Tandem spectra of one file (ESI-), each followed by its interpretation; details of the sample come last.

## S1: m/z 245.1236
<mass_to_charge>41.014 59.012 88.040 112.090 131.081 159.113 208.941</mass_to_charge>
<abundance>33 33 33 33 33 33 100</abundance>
Likely formula C9H18N4O4 ([M-H]-, ion C9H17N4O4-). Likely class: Carboxylic acids and derivatives. A better scan would help confirm this. Confidence 0.72. Observed at 5.6 min.

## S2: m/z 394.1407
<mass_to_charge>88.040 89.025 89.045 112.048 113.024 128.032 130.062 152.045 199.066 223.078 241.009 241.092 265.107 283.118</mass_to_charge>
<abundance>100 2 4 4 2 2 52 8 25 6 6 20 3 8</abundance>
Small ions: 88.040 C3H6NO2-. Formula candidates: C19H19F3N3O3- 0.21. Observed at 5.6 min.

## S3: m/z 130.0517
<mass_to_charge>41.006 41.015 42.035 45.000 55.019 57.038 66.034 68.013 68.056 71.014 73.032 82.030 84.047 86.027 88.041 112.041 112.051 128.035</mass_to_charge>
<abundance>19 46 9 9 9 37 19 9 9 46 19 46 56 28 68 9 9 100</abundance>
Precursor loses C2H2O to 88.041, CH2O2 to 84.047, CH2O2 + H2O to 66.034. Assigned ions: 88.041 C3H6NO2-, 84.047 C4H6NO-, 82.030 C4H4NO-, 71.014 C3H3O2-. The ion is C5H8NO3-. Observed at 5.6 min.

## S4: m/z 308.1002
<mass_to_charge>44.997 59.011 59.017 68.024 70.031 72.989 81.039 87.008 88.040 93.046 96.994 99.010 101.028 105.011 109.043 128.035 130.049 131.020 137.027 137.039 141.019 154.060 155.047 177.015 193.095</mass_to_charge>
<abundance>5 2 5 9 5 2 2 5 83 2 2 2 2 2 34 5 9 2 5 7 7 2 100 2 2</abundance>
Small ions: 88.040 C3H6NO2-, 68.024 C2H2N3-. Observed at 5.6 min.

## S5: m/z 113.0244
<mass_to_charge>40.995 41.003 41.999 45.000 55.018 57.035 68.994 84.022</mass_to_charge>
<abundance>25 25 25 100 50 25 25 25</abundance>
Best ion formula, uncertain: C5H5O3-. Much of the strong signal is not assigned to this ion. Observed at 5.6 min.

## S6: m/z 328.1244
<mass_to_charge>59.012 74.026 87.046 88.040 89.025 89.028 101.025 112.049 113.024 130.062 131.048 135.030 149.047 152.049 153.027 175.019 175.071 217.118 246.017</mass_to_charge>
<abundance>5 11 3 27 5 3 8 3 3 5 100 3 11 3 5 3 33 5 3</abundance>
Small ions: 88.040 C3H6NO2-, 74.026 C2H4NO2-. Observed at 5.6 min.

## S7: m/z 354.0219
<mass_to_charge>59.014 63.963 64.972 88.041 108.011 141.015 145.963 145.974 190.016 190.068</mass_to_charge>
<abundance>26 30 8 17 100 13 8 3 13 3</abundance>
Small ions: 88.041 C3H6NO2-, 59.014 C2H3O2-. Formula candidates: C15H13ClNO5S- 0.10. Observed at 5.5 min.

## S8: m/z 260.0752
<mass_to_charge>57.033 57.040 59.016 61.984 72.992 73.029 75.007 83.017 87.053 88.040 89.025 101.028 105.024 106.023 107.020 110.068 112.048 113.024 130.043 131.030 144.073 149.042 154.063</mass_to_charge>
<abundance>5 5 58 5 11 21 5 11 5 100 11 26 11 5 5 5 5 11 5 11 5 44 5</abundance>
Best ion formula, uncertain: C8H13F3NO5-. This ion alone may not settle the call. Confidence 0.81. Observed at 5.6 min.

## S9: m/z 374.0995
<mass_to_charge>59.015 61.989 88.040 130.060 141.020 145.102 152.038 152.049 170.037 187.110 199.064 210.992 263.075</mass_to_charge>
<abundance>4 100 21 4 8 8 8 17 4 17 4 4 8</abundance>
Formula candidates: C15H18F2N3O4S- 0.60. If C15H18F2N3O4S-: assigned ions: 152.038 C4H10NO3S-, 88.040 C3H6NO2-, 59.015 C2H3O2-. Observed at 5.6 min.

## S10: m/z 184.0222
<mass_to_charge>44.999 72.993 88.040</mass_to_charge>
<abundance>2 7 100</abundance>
Small ions: 88.040 C3H6NO2-, 72.993 C2HO3-. Observed at 5.6 min.

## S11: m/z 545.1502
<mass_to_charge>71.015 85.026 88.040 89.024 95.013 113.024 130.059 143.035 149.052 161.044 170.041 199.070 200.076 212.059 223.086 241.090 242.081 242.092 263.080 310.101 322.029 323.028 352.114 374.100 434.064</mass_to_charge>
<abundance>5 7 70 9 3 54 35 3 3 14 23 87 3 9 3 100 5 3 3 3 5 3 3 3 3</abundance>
Small ions: 113.024 C5H5O3-, 89.024 C3H5O3-, 88.040 C3H6NO2-. Possible markers: 113.024 (hexuronic acid or hexose fragment). Observed at 5.6 min.

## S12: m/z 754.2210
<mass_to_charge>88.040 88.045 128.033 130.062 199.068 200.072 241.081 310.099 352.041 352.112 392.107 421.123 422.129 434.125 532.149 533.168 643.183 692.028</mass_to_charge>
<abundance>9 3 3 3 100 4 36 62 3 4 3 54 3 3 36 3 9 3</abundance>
Small ions: 88.040 C3H6NO2-. Formula candidates: C33H40NO19- 0.73. Top candidate: [M-H]- of C33H41NO19. Observed at 5.6 min.

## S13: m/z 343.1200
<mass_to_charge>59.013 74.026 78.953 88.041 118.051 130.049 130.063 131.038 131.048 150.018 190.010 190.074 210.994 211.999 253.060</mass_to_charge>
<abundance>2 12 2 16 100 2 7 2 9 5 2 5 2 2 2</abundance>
Small ions: 118.051 C4H8NO3-, 88.041 C3H6NO2-, 74.026 C2H4NO2-. Observed at 5.6 min.

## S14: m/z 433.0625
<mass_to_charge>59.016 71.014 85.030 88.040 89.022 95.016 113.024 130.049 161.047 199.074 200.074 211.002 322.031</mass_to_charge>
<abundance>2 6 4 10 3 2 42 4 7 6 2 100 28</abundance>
Small ions: 113.024 C5H5O3-, 88.040 C3H6NO2-, 71.014 C3H3O2-. Possible markers: 113.024 (hexuronic acid or hexose fragment). Observed at 5.6 min.

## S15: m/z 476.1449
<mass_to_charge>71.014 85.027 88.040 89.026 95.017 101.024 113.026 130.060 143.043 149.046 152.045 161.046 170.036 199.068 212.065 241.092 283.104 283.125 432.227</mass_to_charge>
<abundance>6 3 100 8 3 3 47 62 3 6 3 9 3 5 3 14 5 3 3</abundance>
Small ions: 88.040 C3H6NO2-, 71.014 C3H3O2-. Observed at 5.6 min.

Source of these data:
Source: Homo sapiens
MS platform: ABI Sciex 6600 TripleTOF
Sample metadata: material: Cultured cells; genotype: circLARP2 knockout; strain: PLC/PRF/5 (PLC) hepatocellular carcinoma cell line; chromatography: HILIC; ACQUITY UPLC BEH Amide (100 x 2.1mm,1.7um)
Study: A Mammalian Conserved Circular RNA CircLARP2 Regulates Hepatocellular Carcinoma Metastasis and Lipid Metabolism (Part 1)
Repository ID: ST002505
